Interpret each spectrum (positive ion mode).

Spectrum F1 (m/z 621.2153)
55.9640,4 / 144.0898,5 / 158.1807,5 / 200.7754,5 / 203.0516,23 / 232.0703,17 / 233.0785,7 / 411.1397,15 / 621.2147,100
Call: The ion is C28H38NaO14+. This scan alone may not settle the call. Elutes at 253 s.

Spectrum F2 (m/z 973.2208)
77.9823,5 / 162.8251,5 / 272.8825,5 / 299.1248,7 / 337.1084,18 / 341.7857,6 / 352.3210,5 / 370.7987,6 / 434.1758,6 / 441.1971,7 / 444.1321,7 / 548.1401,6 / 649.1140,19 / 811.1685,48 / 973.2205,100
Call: Best ion formula, uncertain: C42H46NaO25+. Confidence 0.55. Elutes at 256 s.
Fragment ions: 973.2205 = C42H46NaO25+ precursor; 811.1685 = C36H36NaO20+; 649.1140 = C30H26NaO15+; 548.1401 = C22H28O16+•; 444.1321 = C28H21NaO4+•; 441.1971 = C18H33O12+; 337.1084 = C20H17O5+; 299.1248 = C16H20NaO4+
Ranked candidates for C42H46O25 [M+Na]+: Quercetin 3-(2-caffeoylsophoroside) 7-glucoside, O=C(C=Cc1ccc(O)c(O)c1)OC1C(OC2C(Oc3c(-c4ccc(O)c(O)c4)oc4cc(OC5OC(CO)C(O)C(O)C5O)cc(O)c4c3=O)OC(CO)C(O)C2O)OC(CO)C(O)C1O (10%); something else (90%)

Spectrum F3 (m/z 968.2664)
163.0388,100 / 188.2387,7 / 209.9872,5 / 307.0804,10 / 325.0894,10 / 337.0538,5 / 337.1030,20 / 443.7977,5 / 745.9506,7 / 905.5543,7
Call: Best ion formula, uncertain: C42H50NO25+. Confidence 0.78. Elutes at 257 s.
Fragment ions: 307.0804 = C15H15O7+; 209.9872 = C4H4NO9+; 163.0388 = C9H7O3+
Ranked candidates for C42H46O25 [M+NH4]+: Quercetin 3-(2-caffeoylsophoroside) 7-glucoside, O=C(C=Cc1ccc(O)c(O)c1)OC1C(OC2C(Oc3c(-c4ccc(O)c(O)c4)oc4cc(OC5OC(CO)C(O)C(O)C5O)cc(O)c4c3=O)OC(CO)C(O)C2O)OC(CO)C(O)C1O (7%); CC1OC(Oc2c(-c3cc(O)c(O)c(O)c3)oc3cc(O)cc(O)c3c2=O)C(OC2OC(COC(=O)C=Cc3ccc(O)c(O)c3)C(O)C(O)C2OC2OC(CO)C(O)C(O)C2O)C(O)C1O (5%); something else (88%)

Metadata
Organism or sample type: Siderasis fuscata
MS platform: Orbitrap Fusion
Study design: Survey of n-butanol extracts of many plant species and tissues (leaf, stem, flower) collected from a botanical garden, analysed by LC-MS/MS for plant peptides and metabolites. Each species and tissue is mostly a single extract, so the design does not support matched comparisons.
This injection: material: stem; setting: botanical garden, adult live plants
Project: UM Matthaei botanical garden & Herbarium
